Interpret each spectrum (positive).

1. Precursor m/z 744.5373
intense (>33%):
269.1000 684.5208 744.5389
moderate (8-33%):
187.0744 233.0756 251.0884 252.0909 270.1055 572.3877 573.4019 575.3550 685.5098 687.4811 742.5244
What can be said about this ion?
Not annotated. Eluted at 651 s.

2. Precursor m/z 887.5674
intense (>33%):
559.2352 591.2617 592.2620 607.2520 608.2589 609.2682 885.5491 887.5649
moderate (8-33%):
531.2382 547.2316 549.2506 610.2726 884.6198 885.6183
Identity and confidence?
Ion formula probably C55H75N4O6+. This scan alone may not settle the call. Eluted at 691 s.
Chance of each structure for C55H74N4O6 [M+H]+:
- Bacteriochlorophyll B, CC=C1c2cc3[nH]c4c(c3C)C(=O)C(C(=O)OC)c4c3nc(cc4[nH]c(cc(n2)C1C)c(C(C)=O)c4C)C(C)C3CCC(=O)OCC=C(C)CCCC(C)CCCC(C)CCCC(C)C, p=0.14
- C=Cc1c2[nH]c(c1C)C=C1NC(=C3c4[nH]c(c(C)c4C(=O)C3C(=O)OC)C=c3[nH]c(c(C=O)c3CC)=C2)C(CCC(=O)OCC=C(C)CCCC(C)CCCC(C)CCCC(C)C)C1C, p=0.05
- C=Cc1c(=CO)c2cc3nc(c4c5nc(cc6[nH]c(cc1[nH]2)c(C)c6CC)=C(C)C5=C(O)C4C(=O)OC)C(CCC(=O)OCC=C(C)CCCC(C)CCCC(C)CCCC(C)C)C3C, p=0.03
- something else, p=0.78
Annotated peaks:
- 887.5649 = C55H75N4O6+ (precursor)
- 609.2682 = C35H37N4O6+
- 608.2589 = C35H36N4O6+•
- 607.2520 = C35H35N4O6+
- 591.2617 = C37H37NO6+•
- 559.2352 = C34H31N4O4+
- 549.2506 = C33H33N4O4+
- 547.2316 = C33H31N4O4+
- 531.2382 = C33H31N4O3+

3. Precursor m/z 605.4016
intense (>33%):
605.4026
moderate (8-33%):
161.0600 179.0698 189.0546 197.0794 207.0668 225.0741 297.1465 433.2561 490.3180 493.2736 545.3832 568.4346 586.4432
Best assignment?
Ion formula probably C33H58NaO8+. Eluted at 604 s.
Annotated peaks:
- 605.4026 = C33H58NaO8+ (precursor)
- 545.3832 = C33H53O6+
- 493.2736 = C25H42NaO8+
- 433.2561 = C23H38NaO6+
- 225.0741 = C11H13O5+
- 197.0794 = C10H13O4+
- 189.0546 = C11H9O3+
- 179.0698 = C10H11O3+
- 161.0600 = C10H9O2+

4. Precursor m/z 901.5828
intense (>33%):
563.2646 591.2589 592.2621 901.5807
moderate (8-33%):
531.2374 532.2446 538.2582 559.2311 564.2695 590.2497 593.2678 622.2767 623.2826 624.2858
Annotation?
Ion formula probably C56H77N4O6+. This scan alone may not settle the call. Eluted at 693 s.
Chance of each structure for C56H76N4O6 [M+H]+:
- C=CC1=C(C)C2=NC1=CC1=NC(=CC3=C(C)C4=C(O)C(OC)(C(=O)OC)C(=C5NC(=C2)C(C)C5CCC(=O)OCC=C(C)CCCC(C)CCCC(C)CCCC(C)C)C4=N3)C(CC)=C1C, p=0.12
- something else, p=0.88
Annotated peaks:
- 901.5807 = C56H77N4O6+ (precursor)
- 623.2826 = C36H39N4O6+
- 622.2767 = C36H38N4O6+•
- 591.2589 = C35H35N4O5+
- 590.2497 = C37H36NO6+
- 563.2646 = C34H35N4O4+
- 559.2311 = C34H31N4O4+
- 538.2582 = C34H36NO5+
- 531.2374 = C33H31N4O3+

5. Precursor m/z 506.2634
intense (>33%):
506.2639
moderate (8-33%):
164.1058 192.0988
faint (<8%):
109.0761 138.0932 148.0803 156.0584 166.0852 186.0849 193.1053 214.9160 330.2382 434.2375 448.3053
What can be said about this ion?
Ion formula probably C29H36N3O5+. This scan alone may not settle the call. Eluted at 365 s.

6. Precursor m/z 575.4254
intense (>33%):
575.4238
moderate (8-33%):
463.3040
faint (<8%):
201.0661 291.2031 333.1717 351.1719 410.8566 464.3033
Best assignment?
Ion formula probably C33H60NaO6+. This scan alone may not settle the call. Eluted at 666 s.

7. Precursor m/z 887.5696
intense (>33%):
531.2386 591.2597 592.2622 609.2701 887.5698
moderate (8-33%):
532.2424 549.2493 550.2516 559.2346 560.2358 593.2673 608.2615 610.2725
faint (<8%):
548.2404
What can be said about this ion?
Ion formula probably C55H75N4O6+. This scan alone may not settle the call. Eluted at 685 s.
Chance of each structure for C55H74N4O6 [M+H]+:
- Bacteriochlorophyll B, CC=C1c2cc3[nH]c4c(c3C)C(=O)C(C(=O)OC)c4c3nc(cc4[nH]c(cc(n2)C1C)c(C(C)=O)c4C)C(C)C3CCC(=O)OCC=C(C)CCCC(C)CCCC(C)CCCC(C)C, p=0.12
- C=Cc1c2[nH]c(c1C)C=C1NC(=C3c4[nH]c(c(C)c4C(=O)C3C(=O)OC)C=c3[nH]c(c(C=O)c3CC)=C2)C(CCC(=O)OCC=C(C)CCCC(C)CCCC(C)CCCC(C)C)C1C, p=0.04
- C=Cc1c(=CO)c2cc3nc(c4c5nc(cc6[nH]c(cc1[nH]2)c(C)c6CC)=C(C)C5=C(O)C4C(=O)OC)C(CCC(=O)OCC=C(C)CCCC(C)CCCC(C)CCCC(C)C)C3C, p=0.03
- something else, p=0.81
Annotated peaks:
- 887.5698 = C55H75N4O6+ (precursor)
- 609.2701 = C35H37N4O6+
- 608.2615 = C35H36N4O6+•
- 591.2597 = C35H35N4O5+
- 559.2346 = C34H31N4O4+
- 549.2493 = C33H33N4O4+
- 548.2404 = C35H34NO5+
- 531.2386 = C33H31N4O3+

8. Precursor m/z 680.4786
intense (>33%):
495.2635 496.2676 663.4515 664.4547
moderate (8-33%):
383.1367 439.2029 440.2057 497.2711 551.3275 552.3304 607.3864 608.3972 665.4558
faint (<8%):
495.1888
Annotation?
Likely Tris(2,4-di-tert-butylphenyl)phosphate, CC(C)(C)c1ccc(OP(=O)(Oc2ccc(C(C)(C)C)cc2C(C)(C)C)Oc2ccc(C(C)(C)C)cc2C(C)(C)C)c(C(C)(C)C)c1 (C42H63O4P, [M+NH4]+). Eluted at 705 s.
Chance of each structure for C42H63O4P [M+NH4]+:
- Tris(2,4-di-tert-butylphenyl)phosphate, CC(C)(C)c1ccc(OP(=O)(Oc2ccc(C(C)(C)C)cc2C(C)(C)C)Oc2ccc(C(C)(C)C)cc2C(C)(C)C)c(C(C)(C)C)c1, p=0.83
- something else, p=0.17
Annotated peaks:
- 663.4515 = C42H64O4P+
- 607.3864 = C38H56O4P+
- 551.3275 = C34H48O4P+
- 495.2635 = C30H40O4P+
- 439.2029 = C26H32O4P+

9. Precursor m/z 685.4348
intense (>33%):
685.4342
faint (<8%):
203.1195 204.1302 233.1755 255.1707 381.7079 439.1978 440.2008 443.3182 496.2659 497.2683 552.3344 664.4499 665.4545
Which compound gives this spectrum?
Ion formula probably C42H63NaO4P+. Another ion of the same compound would help confirm this. Eluted at 703 s.

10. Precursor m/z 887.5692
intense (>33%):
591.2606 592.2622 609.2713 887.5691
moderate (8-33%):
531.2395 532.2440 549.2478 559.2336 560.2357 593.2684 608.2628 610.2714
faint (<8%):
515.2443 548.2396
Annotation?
Ion formula probably C55H75N4O6+. This scan alone may not settle the call. Eluted at 716 s.
Chance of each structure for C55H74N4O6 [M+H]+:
- Bacteriochlorophyll B, CC=C1c2cc3[nH]c4c(c3C)C(=O)C(C(=O)OC)c4c3nc(cc4[nH]c(cc(n2)C1C)c(C(C)=O)c4C)C(C)C3CCC(=O)OCC=C(C)CCCC(C)CCCC(C)CCCC(C)C, p=0.24
- C=Cc1c2[nH]c(c1C)C=C1NC(=C3c4[nH]c(c(C)c4C(=O)C3C(=O)OC)C=c3[nH]c(c(C=O)c3CC)=C2)C(CCC(=O)OCC=C(C)CCCC(C)CCCC(C)CCCC(C)C)C1C, p=0.03
- something else, p=0.73
Annotated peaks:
- 887.5691 = C55H75N4O6+ (precursor)
- 609.2713 = C35H37N4O6+
- 608.2628 = C35H36N4O6+•
- 591.2606 = C35H35N4O5+
- 559.2336 = C34H31N4O4+
- 549.2478 = C33H33N4O4+
- 548.2396 = C35H34NO5+
- 531.2395 = C33H31N4O3+
- 515.2443 = C33H31N4O2+

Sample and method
Species named by the depositors: Alcyonacea
MS platform: maXis 4G
Study design: Extracts of coral samples and some cyanobacterial collections were profiled by LC-MS/MS for a GNPS molecular networking survey.
Preparation in this study: Extracts analysed on a maXis 4G Q-TOF mass spectrometer.
Method: maXis 4G, LC-MS/MS
Title: SIO coral
MassIVE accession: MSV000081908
